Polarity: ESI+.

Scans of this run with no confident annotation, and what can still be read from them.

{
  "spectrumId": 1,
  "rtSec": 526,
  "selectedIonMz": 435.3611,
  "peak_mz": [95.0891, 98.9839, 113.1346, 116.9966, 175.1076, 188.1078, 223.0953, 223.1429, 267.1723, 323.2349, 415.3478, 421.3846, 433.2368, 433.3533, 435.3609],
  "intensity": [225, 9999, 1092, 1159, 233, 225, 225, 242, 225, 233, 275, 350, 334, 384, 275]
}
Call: Tentatively Tris(2-ethylhexyl)phosphate, CCCCC(CC)COP(=O)(OCC(CC)CCCC)OCC(CC)CCCC (C24H51O4P, [M+H]+). Class: Organic phosphoric acids and derivatives.
Candidates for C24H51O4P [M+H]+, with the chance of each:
Tris(2-ethylhexyl)phosphate, CCCCC(CC)COP(=O)(OCC(CC)CCCC)OCC(CC)CCCC (0.65)
dodecyl dihexyl phosphate, CCCCCCCCCCCCOP(=O)(OCCCCCC)OCCCCCC (0.05)
not listed (0.30)
Peaks:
98.9839 H4O4P+
435.3609 C24H52O4P+ (precursor)

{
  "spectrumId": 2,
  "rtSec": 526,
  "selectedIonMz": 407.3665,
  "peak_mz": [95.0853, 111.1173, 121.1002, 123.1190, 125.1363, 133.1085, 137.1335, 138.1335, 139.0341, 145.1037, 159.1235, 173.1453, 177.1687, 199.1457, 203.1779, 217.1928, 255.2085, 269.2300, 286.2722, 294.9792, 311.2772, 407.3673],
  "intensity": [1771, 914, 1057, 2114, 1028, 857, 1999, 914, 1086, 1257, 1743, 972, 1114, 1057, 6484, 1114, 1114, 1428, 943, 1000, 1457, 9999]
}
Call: Composition C30H47+; not identified further. A better scan would help confirm this.

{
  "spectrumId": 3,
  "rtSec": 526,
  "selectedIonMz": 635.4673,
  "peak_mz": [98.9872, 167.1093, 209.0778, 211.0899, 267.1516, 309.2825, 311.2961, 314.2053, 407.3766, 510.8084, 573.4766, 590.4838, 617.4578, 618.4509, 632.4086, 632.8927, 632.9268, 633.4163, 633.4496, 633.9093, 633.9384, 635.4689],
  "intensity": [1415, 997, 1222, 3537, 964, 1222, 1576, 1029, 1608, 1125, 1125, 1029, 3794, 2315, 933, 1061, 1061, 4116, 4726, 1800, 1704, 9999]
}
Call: Best ion formula, uncertain: C41H63O5+. A better scan would help confirm this.

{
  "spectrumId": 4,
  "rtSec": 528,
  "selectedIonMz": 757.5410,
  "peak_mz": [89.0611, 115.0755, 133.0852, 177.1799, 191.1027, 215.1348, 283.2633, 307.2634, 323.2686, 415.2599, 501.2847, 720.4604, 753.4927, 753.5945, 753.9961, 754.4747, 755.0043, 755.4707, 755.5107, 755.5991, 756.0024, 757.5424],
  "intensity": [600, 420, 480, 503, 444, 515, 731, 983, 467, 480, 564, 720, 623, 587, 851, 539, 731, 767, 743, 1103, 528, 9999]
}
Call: Best ion formula, uncertain: C40H78NaO11+. This ion alone may not settle the call.

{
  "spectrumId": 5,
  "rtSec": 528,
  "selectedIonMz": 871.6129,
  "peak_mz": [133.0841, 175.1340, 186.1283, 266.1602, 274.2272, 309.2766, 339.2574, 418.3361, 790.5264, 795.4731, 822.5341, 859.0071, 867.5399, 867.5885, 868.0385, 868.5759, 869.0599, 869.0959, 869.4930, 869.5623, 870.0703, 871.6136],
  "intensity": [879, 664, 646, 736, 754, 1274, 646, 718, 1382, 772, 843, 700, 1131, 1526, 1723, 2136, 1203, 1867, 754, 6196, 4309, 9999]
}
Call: Best ion formula, uncertain: C46H88NaO13+. This ion alone may not settle the call. Some main peaks are unassigned, so the spectrum may be mixed.

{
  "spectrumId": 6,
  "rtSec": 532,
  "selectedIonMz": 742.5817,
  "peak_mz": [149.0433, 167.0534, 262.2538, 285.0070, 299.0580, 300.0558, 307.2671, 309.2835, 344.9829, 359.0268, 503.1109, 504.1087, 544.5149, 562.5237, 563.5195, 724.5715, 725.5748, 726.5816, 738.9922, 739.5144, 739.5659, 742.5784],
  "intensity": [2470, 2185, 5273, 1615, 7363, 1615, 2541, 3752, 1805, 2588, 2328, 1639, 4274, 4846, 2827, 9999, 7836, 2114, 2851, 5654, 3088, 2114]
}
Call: Ion C42H80NO9+, likely [M+H]+ of C42H79NO9; structure open.

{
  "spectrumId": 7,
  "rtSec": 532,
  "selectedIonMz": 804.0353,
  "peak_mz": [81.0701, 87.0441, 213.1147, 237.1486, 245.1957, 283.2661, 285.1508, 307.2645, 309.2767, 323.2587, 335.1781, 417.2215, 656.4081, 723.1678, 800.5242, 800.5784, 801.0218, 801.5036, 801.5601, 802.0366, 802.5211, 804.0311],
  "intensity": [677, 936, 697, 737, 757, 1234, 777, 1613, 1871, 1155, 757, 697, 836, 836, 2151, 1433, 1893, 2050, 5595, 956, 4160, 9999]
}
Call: Small ions: 87.0441 C4H7O2+, 81.0701 C6H9+. Formula: undetermined. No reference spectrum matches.

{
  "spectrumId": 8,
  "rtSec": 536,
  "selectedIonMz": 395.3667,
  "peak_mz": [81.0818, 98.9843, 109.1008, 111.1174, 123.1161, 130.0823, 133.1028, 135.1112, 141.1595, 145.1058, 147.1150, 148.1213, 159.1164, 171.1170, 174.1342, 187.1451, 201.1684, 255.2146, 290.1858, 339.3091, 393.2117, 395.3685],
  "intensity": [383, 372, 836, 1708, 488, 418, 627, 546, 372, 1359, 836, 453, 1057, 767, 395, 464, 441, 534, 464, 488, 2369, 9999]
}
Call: Best ion formula, uncertain: C29H47+. A better scan would help confirm this.

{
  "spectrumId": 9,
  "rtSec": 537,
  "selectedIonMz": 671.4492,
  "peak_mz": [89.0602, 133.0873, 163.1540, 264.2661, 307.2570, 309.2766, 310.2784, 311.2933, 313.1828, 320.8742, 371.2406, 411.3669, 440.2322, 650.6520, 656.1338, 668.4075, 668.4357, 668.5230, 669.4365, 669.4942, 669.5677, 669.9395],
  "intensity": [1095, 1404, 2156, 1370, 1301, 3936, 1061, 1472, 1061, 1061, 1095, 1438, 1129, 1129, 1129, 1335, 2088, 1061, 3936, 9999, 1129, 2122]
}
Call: Best ion formula, uncertain: C38H64NaO8+.

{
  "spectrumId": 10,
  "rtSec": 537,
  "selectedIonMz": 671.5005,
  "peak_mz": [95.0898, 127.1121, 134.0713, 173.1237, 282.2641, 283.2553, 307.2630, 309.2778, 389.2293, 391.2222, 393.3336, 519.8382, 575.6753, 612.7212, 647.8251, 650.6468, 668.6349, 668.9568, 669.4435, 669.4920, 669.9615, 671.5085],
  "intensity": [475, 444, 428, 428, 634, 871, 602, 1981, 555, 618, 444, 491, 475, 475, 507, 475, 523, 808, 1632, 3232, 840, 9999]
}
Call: Small ions: 134.0713 C7H8N3+, 127.1121 C8H15O+. Formula: undetermined. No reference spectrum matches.

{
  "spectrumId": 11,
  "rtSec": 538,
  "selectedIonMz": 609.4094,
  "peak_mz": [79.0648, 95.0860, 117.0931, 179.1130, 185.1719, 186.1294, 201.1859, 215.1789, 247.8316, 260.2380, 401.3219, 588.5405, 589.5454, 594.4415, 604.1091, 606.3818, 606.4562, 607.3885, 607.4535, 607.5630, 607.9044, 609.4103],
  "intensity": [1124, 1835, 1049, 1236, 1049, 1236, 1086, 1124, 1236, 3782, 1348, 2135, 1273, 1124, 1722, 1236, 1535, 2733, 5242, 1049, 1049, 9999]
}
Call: Small ions: 95.0860 C7H11+. Formula: undetermined. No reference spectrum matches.

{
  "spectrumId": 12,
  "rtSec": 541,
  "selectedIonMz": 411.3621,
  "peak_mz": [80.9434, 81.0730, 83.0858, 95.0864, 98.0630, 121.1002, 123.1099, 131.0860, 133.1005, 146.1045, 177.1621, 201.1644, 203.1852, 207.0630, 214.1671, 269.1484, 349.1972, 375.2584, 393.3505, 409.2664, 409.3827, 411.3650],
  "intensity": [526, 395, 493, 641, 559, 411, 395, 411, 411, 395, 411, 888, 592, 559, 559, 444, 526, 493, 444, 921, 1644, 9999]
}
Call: Neutral losses: H2O to 393.3505. Small ions: 133.1005 C10H13+, 131.0860 C10H11+, 83.0858 C6H11+. Formula: undetermined. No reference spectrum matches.

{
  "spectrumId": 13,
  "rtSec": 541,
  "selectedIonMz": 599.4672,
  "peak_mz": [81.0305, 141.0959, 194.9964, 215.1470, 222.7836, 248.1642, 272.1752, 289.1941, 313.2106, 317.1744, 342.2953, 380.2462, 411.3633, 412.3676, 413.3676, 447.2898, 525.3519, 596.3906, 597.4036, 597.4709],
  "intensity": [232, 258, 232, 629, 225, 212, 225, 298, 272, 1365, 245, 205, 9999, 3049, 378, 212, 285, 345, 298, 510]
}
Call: Composition C38H63O5+; not identified further. A better scan would help confirm this.
Peaks:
317.1744 C19H25O4+
411.3633 C29H47O+

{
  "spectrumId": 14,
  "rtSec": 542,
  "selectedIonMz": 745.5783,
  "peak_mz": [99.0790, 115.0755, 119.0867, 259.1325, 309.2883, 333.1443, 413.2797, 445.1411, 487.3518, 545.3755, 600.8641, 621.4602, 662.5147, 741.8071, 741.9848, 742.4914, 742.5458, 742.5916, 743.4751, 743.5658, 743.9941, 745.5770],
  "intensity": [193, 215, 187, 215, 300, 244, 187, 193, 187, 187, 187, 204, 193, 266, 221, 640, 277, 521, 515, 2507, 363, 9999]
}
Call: Small ions: 115.0755 C6H11O2+. Formula: undetermined. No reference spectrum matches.

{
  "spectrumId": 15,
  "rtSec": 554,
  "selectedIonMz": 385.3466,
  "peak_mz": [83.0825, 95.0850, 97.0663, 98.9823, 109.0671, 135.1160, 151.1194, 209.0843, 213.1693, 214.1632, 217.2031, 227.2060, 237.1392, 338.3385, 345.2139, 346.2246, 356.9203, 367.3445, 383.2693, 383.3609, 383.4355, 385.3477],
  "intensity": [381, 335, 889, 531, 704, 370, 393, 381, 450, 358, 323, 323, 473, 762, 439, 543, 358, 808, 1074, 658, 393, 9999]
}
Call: Best ion formula, uncertain: C27H45O+.

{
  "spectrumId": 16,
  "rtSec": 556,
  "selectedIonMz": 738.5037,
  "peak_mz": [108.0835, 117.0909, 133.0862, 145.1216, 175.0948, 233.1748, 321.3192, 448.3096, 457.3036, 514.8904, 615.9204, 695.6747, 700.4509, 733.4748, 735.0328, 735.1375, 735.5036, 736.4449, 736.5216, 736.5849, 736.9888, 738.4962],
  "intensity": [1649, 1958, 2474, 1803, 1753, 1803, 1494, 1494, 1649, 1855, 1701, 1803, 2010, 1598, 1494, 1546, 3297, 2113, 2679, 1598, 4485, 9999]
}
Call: Best ion formula, uncertain: C39H74NNaO8P+. The call may need more than this one scan.

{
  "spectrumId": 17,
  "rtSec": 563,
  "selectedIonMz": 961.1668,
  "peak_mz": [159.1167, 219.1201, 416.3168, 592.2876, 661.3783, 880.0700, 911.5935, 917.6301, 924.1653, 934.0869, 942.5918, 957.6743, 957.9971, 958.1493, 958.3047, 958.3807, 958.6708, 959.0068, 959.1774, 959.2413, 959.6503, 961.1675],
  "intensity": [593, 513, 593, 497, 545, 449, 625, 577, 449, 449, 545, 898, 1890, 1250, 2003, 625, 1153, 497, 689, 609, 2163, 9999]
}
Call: Small ions: 159.1167 C12H15+. Formula: undetermined. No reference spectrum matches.

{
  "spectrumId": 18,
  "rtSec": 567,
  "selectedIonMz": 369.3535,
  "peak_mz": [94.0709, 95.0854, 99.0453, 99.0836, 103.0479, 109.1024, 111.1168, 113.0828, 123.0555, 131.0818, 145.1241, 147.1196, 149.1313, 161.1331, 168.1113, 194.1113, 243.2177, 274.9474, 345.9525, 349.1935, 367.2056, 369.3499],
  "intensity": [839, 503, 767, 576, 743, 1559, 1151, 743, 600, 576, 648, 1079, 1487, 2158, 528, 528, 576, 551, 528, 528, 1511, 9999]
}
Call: Best ion formula, uncertain: C27H45+. A better scan would help confirm this.

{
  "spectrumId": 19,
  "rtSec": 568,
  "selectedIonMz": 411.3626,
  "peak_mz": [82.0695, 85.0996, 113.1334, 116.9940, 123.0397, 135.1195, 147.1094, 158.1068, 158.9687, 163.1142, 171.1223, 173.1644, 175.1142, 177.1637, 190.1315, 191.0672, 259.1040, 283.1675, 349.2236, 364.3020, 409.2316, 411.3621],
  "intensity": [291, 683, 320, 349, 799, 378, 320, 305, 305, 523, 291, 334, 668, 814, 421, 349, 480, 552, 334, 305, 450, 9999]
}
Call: Best ion formula, uncertain: C29H47O+. A better scan would help confirm this.

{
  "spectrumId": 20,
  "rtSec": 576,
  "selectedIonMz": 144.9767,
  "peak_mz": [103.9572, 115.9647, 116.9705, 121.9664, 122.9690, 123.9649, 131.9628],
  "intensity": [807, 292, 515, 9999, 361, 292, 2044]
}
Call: Reads as inorganic or metal-containing ion.

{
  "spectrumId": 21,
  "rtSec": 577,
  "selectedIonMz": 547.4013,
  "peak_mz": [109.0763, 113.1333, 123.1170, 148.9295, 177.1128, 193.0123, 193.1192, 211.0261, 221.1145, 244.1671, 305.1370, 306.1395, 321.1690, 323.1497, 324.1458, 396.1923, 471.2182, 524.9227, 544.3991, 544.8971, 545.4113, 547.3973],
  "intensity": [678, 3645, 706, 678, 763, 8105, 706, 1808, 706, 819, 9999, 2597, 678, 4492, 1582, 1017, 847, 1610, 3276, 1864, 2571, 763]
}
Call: Best ion formula, uncertain: C33H55O6+.

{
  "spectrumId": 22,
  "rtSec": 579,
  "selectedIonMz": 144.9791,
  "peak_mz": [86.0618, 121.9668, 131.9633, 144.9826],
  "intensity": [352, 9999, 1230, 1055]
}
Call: Reads as inorganic or metal-containing ion. A better scan would help confirm this.
